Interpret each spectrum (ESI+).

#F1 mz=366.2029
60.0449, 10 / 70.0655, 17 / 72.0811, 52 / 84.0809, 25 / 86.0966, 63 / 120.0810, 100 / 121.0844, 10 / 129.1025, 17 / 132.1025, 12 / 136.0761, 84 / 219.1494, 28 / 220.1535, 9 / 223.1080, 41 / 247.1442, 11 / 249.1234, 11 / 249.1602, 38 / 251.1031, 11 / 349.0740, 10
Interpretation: Tentatively Val-Phe-Thr, CC(C)C(N)C(=O)NC(Cc1ccccc1)C(=O)NC(C(=O)O)C(C)O or a related isomer (C18H27N3O5, [M+H]+). Class: Polypeptides. Elutes at 1.6 min.
Annotated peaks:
  60.0449 = C2H6NO+
  70.0655 = C4H8N+
  72.0811 = C4H10N+
  84.0809 = C5H10N+
  86.0966 = C5H12N+
  120.0810 = C8H10N+
  129.1025 = C6H13N2O+
  132.1025 = C6H14NO2+
  136.0761 = C8H10NO+
  219.1494 = C13H19N2O+ (loss of C5H9NO4)
  223.1080 = C11H15N2O3+ (loss of C7H13NO2)
  247.1442 = C14H19N2O2+ (loss of C4H9NO3)
  249.1234 = C13H17N2O3+ (loss of C5H11NO2)
  249.1602 = C14H21N2O2+ (loss of C4H7NO3)
  251.1031 = C12H15N2O4+ (loss of C6H13NO)
Possible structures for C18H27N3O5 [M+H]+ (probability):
  Val-Phe-Thr, CC(C)C(N)C(=O)NC(Cc1ccccc1)C(=O)NC(C(=O)O)C(C)O, p=0.68
  something else, p=0.32

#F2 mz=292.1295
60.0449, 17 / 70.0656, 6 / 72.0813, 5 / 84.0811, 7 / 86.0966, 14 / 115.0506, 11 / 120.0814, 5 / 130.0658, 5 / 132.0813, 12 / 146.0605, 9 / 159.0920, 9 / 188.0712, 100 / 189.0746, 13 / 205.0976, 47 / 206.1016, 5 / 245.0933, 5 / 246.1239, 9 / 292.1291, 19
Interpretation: [M+H]+ of C14H17N3O4; probably NC(CO)C(=O)NC(Cc1c[nH]c2ccccc12)C(=O)O or a near isomer. Elutes at 1.6 min.
Annotated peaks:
  60.0449 = C2H6NO+
  70.0656 = C4H8N+
  72.0813 = C4H10N+
  84.0811 = C5H10N+
  86.0966 = C5H12N+
  115.0506 = C4H7N2O2+ (loss of C10H11NO2)
  120.0814 = C8H10N+ (loss of C6H8N2O4)
  130.0658 = C9H8N+ (loss of C5H10N2O4)
  132.0813 = C9H10N+ (loss of C5H8N2O4)
  146.0605 = C9H8NO+ (loss of C5H10N2O3)
  159.0920 = C10H11N2+ (loss of C4H7NO4)
  188.0712 = C11H10NO2+ (loss of C3H8N2O2)
  205.0976 = C11H13N2O2+ (loss of C3H5NO2)
  245.0933 = C13H13N2O3+ (loss of CH5NO)
  246.1239 = C13H16N3O2+ (loss of CH2O2)
  292.1291 = C14H18N3O4+ precursor
Possible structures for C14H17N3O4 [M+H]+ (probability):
  NC(CO)C(=O)NC(Cc1c[nH]c2ccccc12)C(=O)O, p=0.71
  something else, p=0.29

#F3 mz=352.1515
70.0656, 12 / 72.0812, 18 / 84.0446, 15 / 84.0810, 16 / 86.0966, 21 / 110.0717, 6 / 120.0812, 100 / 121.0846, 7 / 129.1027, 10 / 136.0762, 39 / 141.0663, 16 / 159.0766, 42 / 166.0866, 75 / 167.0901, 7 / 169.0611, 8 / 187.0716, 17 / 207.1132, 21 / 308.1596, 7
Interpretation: [M+H]+ of C16H21N3O6; probably Glu-Gly-Phe, NC(CCC(=O)O)C(=O)NCC(=O)NC(Cc1ccccc1)C(=O)O or a near isomer. Elutes at 1.6 min.
Annotated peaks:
  70.0656 = C4H8N+
  72.0812 = C4H10N+
  84.0446 = C4H6NO+
  84.0810 = C5H10N+
  86.0966 = C5H12N+
  110.0717 = C5H8N3+
  120.0812 = C8H10N+
  129.1027 = C6H13N2O+
  136.0762 = C8H10NO+
  141.0663 = C6H9N2O2+
  159.0766 = C6H11N2O3+ (loss of C10H11NO3)
  166.0866 = C9H12NO2+ (loss of C7H10N2O4)
  169.0611 = C7H9N2O3+ (loss of C9H13NO3)
  187.0716 = C7H11N2O4+ (loss of C9H11NO2)
  207.1132 = C11H15N2O2+ (loss of C5H7NO4)
Possible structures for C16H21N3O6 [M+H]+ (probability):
  Glu-Gly-Phe, NC(CCC(=O)O)C(=O)NCC(=O)NC(Cc1ccccc1)C(=O)O, p=0.73
  something else, p=0.27

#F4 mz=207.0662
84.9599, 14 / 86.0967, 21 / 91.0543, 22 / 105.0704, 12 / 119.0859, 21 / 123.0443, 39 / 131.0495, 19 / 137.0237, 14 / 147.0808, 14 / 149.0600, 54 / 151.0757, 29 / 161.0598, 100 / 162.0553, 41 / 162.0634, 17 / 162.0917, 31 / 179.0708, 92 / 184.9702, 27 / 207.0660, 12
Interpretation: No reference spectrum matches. Formula: undetermined. Precursor loses CO to 179.0708, CH2O2 to 161.0598. Low-mass fragments fit 123.0443 C7H7O2+, 119.0859 C9H11+, 105.0704 C8H9+, 91.0543 C7H7+. Often a marker: 91.0543 (benzyl or tropylium); isomers are possible. Elutes at 1.7 min.

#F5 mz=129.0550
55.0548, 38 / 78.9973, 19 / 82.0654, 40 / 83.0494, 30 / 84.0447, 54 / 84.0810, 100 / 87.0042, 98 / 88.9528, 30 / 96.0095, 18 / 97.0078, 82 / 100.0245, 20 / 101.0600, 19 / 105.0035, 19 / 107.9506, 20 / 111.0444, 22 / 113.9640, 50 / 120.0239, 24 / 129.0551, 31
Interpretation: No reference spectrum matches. Formula: undetermined. Precursor loses H2O to 111.0444, CO to 101.0600, CH2O2 to 83.0494, C2H2O3 to 55.0548. Low-mass fragments fit 111.0444 C6H7O2+, 101.0600 C5H9O2+, 84.0447 C4H6NO+, 83.0494 C5H7O+, 55.0548 C4H7+. Often a marker: 84.0447 (glutamate or glutamine fragment); isomers are possible. Elutes at 1.7 min.

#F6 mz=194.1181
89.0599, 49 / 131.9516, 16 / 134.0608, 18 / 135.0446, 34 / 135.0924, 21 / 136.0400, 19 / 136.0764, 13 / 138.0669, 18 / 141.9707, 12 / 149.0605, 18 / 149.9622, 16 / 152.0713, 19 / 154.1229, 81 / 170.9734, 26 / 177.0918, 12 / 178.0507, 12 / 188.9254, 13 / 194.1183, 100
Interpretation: Likely formula C11H15NO2 ([M+H]+, ion C11H16NO2+). Elutes at 1.7 min.
Annotated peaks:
  134.0608 = C8H8NO+ (loss of C3H8O)
  135.0446 = C8H7O2+ (loss of C3H9N)
  136.0400 = C7H6NO2+ (loss of C4H10)
  136.0764 = C8H10NO+ (loss of C3H6O)
  138.0669 = C8H10O2+•
  149.0605 = C9H9O2+ (loss of C2H7N)
  152.0713 = C8H10NO2+ (loss of C3H6)
  177.0918 = C11H13O2+ (loss of NH3)
  194.1183 = C11H16NO2+ precursor

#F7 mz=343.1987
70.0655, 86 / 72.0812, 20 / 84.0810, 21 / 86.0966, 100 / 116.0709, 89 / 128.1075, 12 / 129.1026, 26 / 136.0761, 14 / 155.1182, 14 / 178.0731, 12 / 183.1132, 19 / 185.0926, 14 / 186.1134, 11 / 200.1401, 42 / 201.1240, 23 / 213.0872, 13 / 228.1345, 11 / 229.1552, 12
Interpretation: Likely formula C15H26N4O5 ([M+H]+, ion C15H27N4O5+). Class: Carboxylic acids and derivatives. Elutes at 1.7 min.
Annotated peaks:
  70.0655 = C4H8N+
  72.0812 = C4H10N+
  84.0810 = C5H10N+
  86.0966 = C5H12N+
  116.0709 = C5H10NO2+
  128.1075 = C7H14NO+
  129.1026 = C6H13N2O+
  136.0761 = C8H10NO+
  155.1182 = C8H15N2O+ (loss of C7H12N2O4)
  178.0731 = C9H10N2O2+•
  183.1132 = C9H15N2O2+ (loss of C6H12N2O3)
  185.0926 = C8H13N2O3+ (loss of C7H14N2O2)
  186.1134 = C9H16NO3+ (loss of C6H11N3O2)
  200.1401 = C9H18N3O2+ (loss of C6H9NO3)
  201.1240 = C9H17N2O3+ (loss of C6H10N2O2)
  213.0872 = C9H13N2O4+ (loss of C6H14N2O)
  228.1345 = C10H18N3O3+ (loss of C5H9NO2)
  229.1552 = C11H21N2O3+ (loss of C4H6N2O2)
Possible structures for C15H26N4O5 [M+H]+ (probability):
  Asn-Ile-Pro, CCC(C)C(NC(=O)C(N)CC(N)=O)C(=O)N1CCCC1C(=O)O, p=0.14
  Asn-Leu-Pro, CC(C)CC(NC(=O)C(N)CC(N)=O)C(=O)N1CCCC1C(=O)O, p=0.03
  something else, p=0.83

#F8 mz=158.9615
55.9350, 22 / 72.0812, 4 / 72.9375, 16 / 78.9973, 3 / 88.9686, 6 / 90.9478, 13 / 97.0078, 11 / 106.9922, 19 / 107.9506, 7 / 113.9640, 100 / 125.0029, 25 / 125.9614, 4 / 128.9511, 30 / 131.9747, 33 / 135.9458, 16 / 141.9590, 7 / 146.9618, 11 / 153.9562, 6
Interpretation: Likely inorganic or metal-containing ion. Elutes at 1.8 min.

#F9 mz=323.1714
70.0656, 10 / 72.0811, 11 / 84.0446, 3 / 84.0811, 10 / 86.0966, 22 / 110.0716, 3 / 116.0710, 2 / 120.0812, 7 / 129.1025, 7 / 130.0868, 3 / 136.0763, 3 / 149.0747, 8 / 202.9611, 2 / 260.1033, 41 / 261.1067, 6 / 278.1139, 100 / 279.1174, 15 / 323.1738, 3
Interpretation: Likely formula C15H22N4O4 ([M+H]+, ion C15H23N4O4+). This scan alone may not settle the call. Elutes at 1.8 min.
Annotated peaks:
  70.0656 = C4H8N+
  72.0811 = C4H10N+
  84.0811 = C5H10N+
  86.0966 = C5H12N+
  120.0812 = C8H10N+
  129.1025 = C6H13N2O+ (loss of C9H10N2O3)
  260.1033 = C13H14N3O3+ (loss of C2H9NO)
  278.1139 = C13H16N3O4+ (loss of C2H7N)
  323.1738 = C15H23N4O4+ precursor

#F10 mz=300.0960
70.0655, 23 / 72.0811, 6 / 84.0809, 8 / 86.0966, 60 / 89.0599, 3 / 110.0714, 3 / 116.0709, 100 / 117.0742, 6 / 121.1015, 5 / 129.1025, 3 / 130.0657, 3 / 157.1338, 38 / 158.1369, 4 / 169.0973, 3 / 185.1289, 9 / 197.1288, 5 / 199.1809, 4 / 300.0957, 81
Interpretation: Likely formula C13H15N3O4 ([M+Na]+, ion C13H15N3NaO4+). This ion alone may not settle the call. Elutes at 1.8 min.
Annotated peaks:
  70.0655 = C4H8N+
  72.0811 = C4H10N+
  84.0809 = C5H10N+
  86.0966 = C5H12N+
  116.0709 = C5H10NO2+ (loss of C8H5N2NaO2)
  121.1015 = C9H13+ (loss of C4H2N3NaO4)
  300.0957 = C13H15N3NaO4+ precursor

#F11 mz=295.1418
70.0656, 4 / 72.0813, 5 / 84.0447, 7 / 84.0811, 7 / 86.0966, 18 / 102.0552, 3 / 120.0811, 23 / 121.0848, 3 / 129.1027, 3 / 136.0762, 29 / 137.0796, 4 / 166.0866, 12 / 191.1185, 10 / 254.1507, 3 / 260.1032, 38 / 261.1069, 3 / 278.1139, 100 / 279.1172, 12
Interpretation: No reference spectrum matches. Formula: undetermined. Low-mass fragments fit 136.0762 C8H10NO+, 120.0811 C8H10N+, 86.0966 C5H12N+, 84.0811 C5H10N+, 84.0447 C4H6NO+. Often a marker: 136.0762 (tyrosine immonium), 120.0811 (phenylalanine immonium), 86.0966 (leucine or isoleucine immonium); isomers are possible. Elutes at 1.8 min.

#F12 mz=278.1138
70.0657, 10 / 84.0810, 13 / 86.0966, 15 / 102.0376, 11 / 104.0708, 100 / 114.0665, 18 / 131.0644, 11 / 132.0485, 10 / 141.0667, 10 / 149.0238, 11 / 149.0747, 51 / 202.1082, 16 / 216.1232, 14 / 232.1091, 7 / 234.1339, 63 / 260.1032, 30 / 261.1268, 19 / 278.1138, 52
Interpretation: Tentative composition C13H16N3O4+. Elutes at 1.8 min.
Annotated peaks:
  70.0657 = C4H8N+
  84.0810 = C5H10N+ (loss of C8H6N2O4)
  86.0966 = C5H12N+ (loss of C8H4N2O4)
  104.0708 = C4H10NO2+ (loss of C9H6N2O2)
  114.0665 = C4H8N3O+ (loss of C9H8O3)
  141.0667 = C6H9N2O2+ (loss of C7H7NO2)
  149.0238 = C8H5O3+ (loss of C5H11N3O)
  232.1091 = C12H14N3O2+ (loss of CH2O2)
  260.1032 = C13H14N3O3+ (loss of H2O)
  278.1138 = C13H16N3O4+ precursor

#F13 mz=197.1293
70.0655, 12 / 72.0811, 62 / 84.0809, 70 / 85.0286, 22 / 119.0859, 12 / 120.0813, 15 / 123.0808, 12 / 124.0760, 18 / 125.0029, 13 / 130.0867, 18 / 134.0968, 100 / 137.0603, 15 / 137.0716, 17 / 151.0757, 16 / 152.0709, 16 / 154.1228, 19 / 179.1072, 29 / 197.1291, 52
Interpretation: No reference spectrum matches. Formula candidates: C10H17N2O2+ (90% of fragment height). Precursor loses HNCO to 154.1228, C2H7N to 152.0709. Low-mass fragments fit 154.1228 C9H16NO+, 152.0709 C8H10NO2+, 151.0757 C9H11O2+, 137.0716 C7H9N2O+, 137.0603 C8H9O2+, 134.0968 C9H12N+, 130.0867 C6H12NO2+, 124.0760 C7H10NO+, 123.0808 C8H11O+, 120.0813 C8H10N+, 119.0859 C9H11+, 85.0286 C4H5O2+, 84.0809 C5H10N+, 72.0811 C4H10N+, 70.0655 C4H8N+. Often a marker: 120.0813 (phenylalanine immonium), 84.0809 (lysine or pipecolate immonium); isomers are possible. Elutes at 1.8 min.

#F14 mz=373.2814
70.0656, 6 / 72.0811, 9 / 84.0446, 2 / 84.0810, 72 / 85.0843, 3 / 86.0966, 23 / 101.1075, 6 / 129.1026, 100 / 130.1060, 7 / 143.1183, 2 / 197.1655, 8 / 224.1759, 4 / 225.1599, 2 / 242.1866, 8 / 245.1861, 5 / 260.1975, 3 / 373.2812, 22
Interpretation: Tentatively Lys-Ile-Leu, CCC(C)C(NC(=O)C(N)CCCCN)C(=O)NC(CC(C)C)C(=O)O or a related isomer (C18H36N4O4, [M+H]+). Elutes at 1.8 min.
Annotated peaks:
  70.0656 = C4H8N+
  72.0811 = C4H10N+
  84.0810 = C5H10N+
  86.0966 = C5H12N+
  101.1075 = C5H13N2+
  129.1026 = C6H13N2O+
  197.1655 = C11H21N2O+ (loss of C7H16N2O3)
  224.1759 = C12H22N3O+ (loss of C6H15NO3)
  242.1866 = C12H24N3O2+ (loss of C6H13NO2)
  245.1861 = C12H25N2O3+ (loss of C6H12N2O)
  373.2812 = C18H37N4O4+ precursor

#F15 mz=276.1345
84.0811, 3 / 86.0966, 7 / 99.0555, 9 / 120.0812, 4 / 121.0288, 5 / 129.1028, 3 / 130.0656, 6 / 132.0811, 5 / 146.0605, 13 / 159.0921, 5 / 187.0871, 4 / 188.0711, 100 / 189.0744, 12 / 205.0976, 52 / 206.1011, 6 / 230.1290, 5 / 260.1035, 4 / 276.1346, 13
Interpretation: [M+H]+ of C14H17N3O3; probably Alanyl-tryptophan, CC(N)C(=O)NC(Cc1c[nH]c2ccccc12)C(=O)O or a near isomer. Elutes at 1.8 min.
Annotated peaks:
  86.0966 = C5H12N+ (loss of C9H6N2O3)
  99.0555 = C4H7N2O+ (loss of C10H11NO2)
  121.0288 = C7H5O2+ (loss of C7H13N3O)
  130.0656 = C9H8N+ (loss of C5H10N2O3)
  132.0811 = C9H10N+ (loss of C5H8N2O3)
  146.0605 = C9H8NO+ (loss of C5H10N2O2)
  159.0921 = C10H11N2+ (loss of C4H7NO3)
  187.0871 = C11H11N2O+ (loss of C3H7NO2)
  188.0711 = C11H10NO2+ (loss of C3H8N2O)
  205.0976 = C11H13N2O2+ (loss of C3H5NO)
  230.1290 = C13H16N3O+ (loss of CH2O2)
  260.1035 = C13H14N3O3+ (loss of CH4)
  276.1346 = C14H18N3O3+ precursor
Possible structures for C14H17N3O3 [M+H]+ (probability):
  Alanyl-tryptophan, CC(N)C(=O)NC(Cc1c[nH]c2ccccc12)C(=O)O, p=0.73
  something else, p=0.27

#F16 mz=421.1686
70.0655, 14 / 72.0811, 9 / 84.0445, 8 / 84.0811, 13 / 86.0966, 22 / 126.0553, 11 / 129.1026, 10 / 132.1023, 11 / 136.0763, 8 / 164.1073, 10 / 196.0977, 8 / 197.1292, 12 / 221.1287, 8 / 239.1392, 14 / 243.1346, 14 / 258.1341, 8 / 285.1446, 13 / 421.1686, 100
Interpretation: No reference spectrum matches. Formula candidates: C14H25N6O9+ (96% of fragment height). If right, neutral C14H24N6O9, [M+H]+. If C14H25N6O9+: fragment formulas: 243.1346 C11H19N2O4+, 239.1392 C12H19N2O3+, 221.1287 C12H17N2O2+, 197.1292 C10H17N2O2+, 196.0977 C10H14NO3+, 164.1073 C10H14NO+, 136.0763 C8H10NO+, 132.1023 C6H14NO2+, 129.1026 C6H13N2O+, 126.0553 C6H8NO2+, 86.0966 C5H12N+, 84.0811 C5H10N+, 84.0445 C4H6NO+, 72.0811 C4H10N+, 70.0655 C4H8N+. Elutes at 1.9 min.

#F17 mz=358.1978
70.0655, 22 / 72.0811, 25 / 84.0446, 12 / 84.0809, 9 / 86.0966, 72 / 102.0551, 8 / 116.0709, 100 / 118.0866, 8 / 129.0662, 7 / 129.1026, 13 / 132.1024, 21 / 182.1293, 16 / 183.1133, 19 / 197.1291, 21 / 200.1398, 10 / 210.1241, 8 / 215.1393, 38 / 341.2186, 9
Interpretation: Tentatively Glu-Leu-Pro, CC(C)CC(NC(=O)C(N)CCC(=O)O)C(=O)N1CCCC1C(=O)O or a related isomer (C16H27N3O6, [M+H]+). Elutes at 1.9 min.
Annotated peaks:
  70.0655 = C4H8N+
  72.0811 = C4H10N+
  84.0446 = C4H6NO+
  84.0809 = C5H10N+
  86.0966 = C5H12N+
  102.0551 = C4H8NO2+
  116.0709 = C5H10NO2+
  118.0866 = C5H12NO2+
  129.0662 = C5H9N2O2+
  129.1026 = C6H13N2O+
  132.1024 = C6H14NO2+
  182.1293 = C9H16N3O+ (loss of C7H12O5)
  183.1133 = C9H15N2O2+ (loss of C7H13NO4)
  197.1291 = C10H17N2O2+ (loss of C6H11NO4)
  200.1398 = C9H18N3O2+ (loss of C7H10O4)
  210.1241 = C10H16N3O2+ (loss of C6H12O4)
  215.1393 = C10H19N2O3+ (loss of C6H9NO3)
Possible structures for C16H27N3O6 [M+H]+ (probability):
  Glu-Leu-Pro, CC(C)CC(NC(=O)C(N)CCC(=O)O)C(=O)N1CCCC1C(=O)O, p=0.40
  Glu-Ile-Pro, CCC(C)C(NC(=O)C(N)CCC(=O)O)C(=O)N1CCCC1C(=O)O, p=0.05
  something else, p=0.55

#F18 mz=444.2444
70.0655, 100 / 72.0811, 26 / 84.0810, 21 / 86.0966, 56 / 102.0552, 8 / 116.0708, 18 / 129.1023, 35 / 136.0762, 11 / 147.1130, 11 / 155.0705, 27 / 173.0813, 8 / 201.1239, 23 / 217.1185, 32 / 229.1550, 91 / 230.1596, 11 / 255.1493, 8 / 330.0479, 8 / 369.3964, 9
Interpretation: The ion is C18H38NO11+. Class: Organooxygen compounds. This scan alone may not settle the call. Elutes at 1.9 min.
Annotated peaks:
  155.0705 = C8H11O3+
  173.0813 = C8H13O4+

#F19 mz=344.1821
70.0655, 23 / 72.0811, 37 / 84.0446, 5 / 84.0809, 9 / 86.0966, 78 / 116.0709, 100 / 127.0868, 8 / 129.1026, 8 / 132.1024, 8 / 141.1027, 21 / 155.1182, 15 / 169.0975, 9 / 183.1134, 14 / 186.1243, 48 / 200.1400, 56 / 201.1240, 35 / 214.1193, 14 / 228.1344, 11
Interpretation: Tentatively Asp-Leu-Pro, CC(C)CC(NC(=O)C(N)CC(=O)O)C(=O)N1CCCC1C(=O)O or a related isomer (C15H25N3O6, [M+H]+). Elutes at 1.9 min.
Annotated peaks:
  70.0655 = C4H8N+
  72.0811 = C4H10N+
  84.0446 = C4H6NO+
  84.0809 = C5H10N+
  86.0966 = C5H12N+
  116.0709 = C5H10NO2+
  127.0868 = C6H11N2O+
  129.1026 = C6H13N2O+
  132.1024 = C6H14NO2+
  141.1027 = C7H13N2O+
  155.1182 = C8H15N2O+ (loss of C7H11NO5)
  169.0975 = C8H13N2O2+ (loss of C7H13NO4)
  183.1134 = C9H15N2O2+ (loss of C6H11NO4)
  186.1243 = C8H16N3O2+ (loss of C7H10O4)
  200.1400 = C9H18N3O2+ (loss of C6H8O4)
  201.1240 = C9H17N2O3+ (loss of C6H9NO3)
  214.1193 = C9H16N3O3+ (loss of C6H10O3)
  228.1344 = C10H18N3O3+ (loss of C5H8O3)

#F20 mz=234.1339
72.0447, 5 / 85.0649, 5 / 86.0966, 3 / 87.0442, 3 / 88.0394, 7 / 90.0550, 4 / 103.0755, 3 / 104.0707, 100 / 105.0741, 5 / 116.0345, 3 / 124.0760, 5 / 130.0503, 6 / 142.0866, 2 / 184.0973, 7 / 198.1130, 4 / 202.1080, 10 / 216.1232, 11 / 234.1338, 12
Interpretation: Tentatively Methyl pantothenate, COC(=O)CCNC(=O)C(O)C(C)(C)CO (C10H19NO5, [M+H]+). Elutes at 1.9 min.
Annotated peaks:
  72.0447 = C3H6NO+ (loss of C7H14O4)
  85.0649 = C5H9O+ (loss of C5H11NO4)
  88.0394 = C3H6NO2+ (loss of C7H14O3)
  104.0707 = C4H10NO2+ (loss of C6H10O3)
  124.0760 = C7H10NO+ (loss of C3H10O4)
  130.0503 = C5H8NO3+ (loss of C5H12O2)
  184.0973 = C9H14NO3+ (loss of CH6O2)
  198.1130 = C10H16NO3+ (loss of 2 H2O)
  202.1080 = C9H16NO4+ (loss of CH4O)
  216.1232 = C10H18NO4+ (loss of H2O)
  234.1338 = C10H20NO5+ precursor
Possible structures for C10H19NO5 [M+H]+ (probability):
  Methyl pantothenate, COC(=O)CCNC(=O)C(O)C(C)(C)CO, p=0.65
  something else, p=0.35

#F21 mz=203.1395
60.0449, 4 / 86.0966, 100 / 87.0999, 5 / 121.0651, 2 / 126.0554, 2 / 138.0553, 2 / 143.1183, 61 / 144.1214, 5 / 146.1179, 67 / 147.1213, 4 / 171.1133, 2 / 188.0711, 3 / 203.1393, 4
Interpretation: Tentatively methyl (2S)-2-[(2-aminoacetyl)amino]-4-methylpentanoate, COC(=O)C(CC(C)C)NC(=O)CN or a related isomer (C9H18N2O3, [M+H]+). Class: Carboxylic acids and derivatives. Elutes at 1.9 min.
Annotated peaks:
  86.0966 = C5H12N+ (loss of C4H7NO3)
  143.1183 = C7H15N2O+ (loss of C2H4O2)
  146.1179 = C7H16NO2+ (loss of C2H3NO)
  203.1393 = C9H19N2O3+ precursor
Possible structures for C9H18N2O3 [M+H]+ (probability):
  methyl (2S)-2-[(2-aminoacetyl)amino]-4-methylpentanoate, COC(=O)C(CC(C)C)NC(=O)CN, p=0.65
  methyl (2S,3S)-2-[(2-aminoacetyl)amino]-3-methylpentanoate, CCC(C)C(NC(=O)CN)C(=O)OC, p=0.03
  something else, p=0.32

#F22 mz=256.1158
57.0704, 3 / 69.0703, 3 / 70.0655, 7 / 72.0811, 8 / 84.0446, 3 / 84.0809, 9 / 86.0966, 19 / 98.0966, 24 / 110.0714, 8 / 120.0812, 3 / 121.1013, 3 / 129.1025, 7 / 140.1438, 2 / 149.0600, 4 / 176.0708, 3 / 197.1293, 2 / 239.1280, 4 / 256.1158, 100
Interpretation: Tentative composition C10H19NNaO5+. This scan alone may not settle the call. Elutes at 1.9 min.
Annotated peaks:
  57.0704 = C4H9+ (loss of C6H10NNaO5)
  69.0703 = C5H9+ (loss of C5H10NNaO5)
  70.0655 = C4H8N+ (loss of C6H11NaO5)
  72.0811 = C4H10N+ (loss of C6H9NaO5)
  84.0446 = C4H6NO+ (loss of C6H13NaO4)
  84.0809 = C5H10N+ (loss of C5H9NaO5)
  86.0966 = C5H12N+ (loss of C5H7NaO5)
  98.0966 = C6H12N+ (loss of C4H7NaO5)
  120.0812 = C8H10N+ (loss of C2H9NaO5)
  121.1013 = C9H13+ (loss of CH6NNaO5)
  149.0600 = C9H9O2+ (loss of CH10NNaO3)
  256.1158 = C10H19NNaO5+ precursor

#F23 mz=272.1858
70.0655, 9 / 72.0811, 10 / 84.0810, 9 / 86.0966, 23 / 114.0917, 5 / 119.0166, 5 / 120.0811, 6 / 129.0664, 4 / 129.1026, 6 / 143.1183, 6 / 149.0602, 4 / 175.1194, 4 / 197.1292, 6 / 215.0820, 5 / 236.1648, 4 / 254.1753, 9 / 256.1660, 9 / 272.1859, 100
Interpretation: Tentative composition C14H26NO4+. Elutes at 2.0 min.
Annotated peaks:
  70.0655 = C4H8N+
  72.0811 = C4H10N+
  84.0810 = C5H10N+ (loss of C9H16O4)
  86.0966 = C5H12N+ (loss of C9H14O4)
  114.0917 = C6H12NO+ (loss of C8H14O3)
  120.0811 = C8H10N+ (loss of C6H16O4)
  149.0602 = C9H9O2+ (loss of C5H17NO2)
  236.1648 = C14H22NO2+ (loss of 2 H2O)
  254.1753 = C14H24NO3+ (loss of H2O)
  272.1859 = C14H26NO4+ precursor

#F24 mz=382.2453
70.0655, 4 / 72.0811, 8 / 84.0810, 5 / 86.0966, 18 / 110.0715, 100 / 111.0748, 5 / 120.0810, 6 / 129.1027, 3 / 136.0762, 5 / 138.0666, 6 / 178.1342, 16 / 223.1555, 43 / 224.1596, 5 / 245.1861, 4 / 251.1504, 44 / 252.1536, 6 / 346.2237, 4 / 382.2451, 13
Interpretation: Tentatively CCC(C)C(NC(=O)C(NC(=O)C(N)Cc1cnc[nH]1)C(C)CC)C(=O)O or a related isomer (C18H31N5O4, [M+H]+). Elutes at 2.0 min.
Annotated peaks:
  70.0655 = C4H8N+
  72.0811 = C4H10N+
  84.0810 = C5H10N+
  86.0966 = C5H12N+
  110.0715 = C5H8N3+
  120.0810 = C8H10N+
  136.0762 = C8H10NO+
  138.0666 = C6H8N3O+
  178.1342 = C10H16N3+
  223.1555 = C11H19N4O+ (loss of C7H13NO3)
  251.1504 = C12H19N4O2+ (loss of C6H13NO2)
  382.2451 = C18H32N5O4+ precursor
Possible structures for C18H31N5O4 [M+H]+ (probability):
  CC(C)CC(NC(=O)C(CC(C)C)NC(=O)C(N)Cc1cnc[nH]1)C(=O)O, p=0.16
  CCC(C)C(NC(=O)C(CC(C)C)NC(=O)C(N)Cc1cnc[nH]1)C(=O)O, p=0.08
  CCC(C)C(NC(=O)C(NC(=O)C(N)Cc1cnc[nH]1)C(C)CC)C(=O)O, p=0.08
  CCC(C)C(NC(=O)C(N)Cc1cnc[nH]1)C(=O)NC(CC(C)C)C(=O)O, p=0.06
  something else, p=0.62

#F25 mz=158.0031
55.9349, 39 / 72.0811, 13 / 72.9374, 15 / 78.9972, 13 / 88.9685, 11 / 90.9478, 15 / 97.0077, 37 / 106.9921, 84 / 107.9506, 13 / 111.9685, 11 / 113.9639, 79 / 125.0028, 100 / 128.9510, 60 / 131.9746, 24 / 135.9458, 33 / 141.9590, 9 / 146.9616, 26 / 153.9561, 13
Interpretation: Probably not a sample metabolite as such: iron adduct ion, FeC5H10O2+. This scan alone may not settle the call. Elutes at 2.0 min.

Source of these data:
Sample origin: Homo sapiens
Instrument: Q Exactive
Preparation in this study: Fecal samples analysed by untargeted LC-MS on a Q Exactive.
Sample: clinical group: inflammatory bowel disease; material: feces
Dataset: IBD Stool Samples Metabolomics
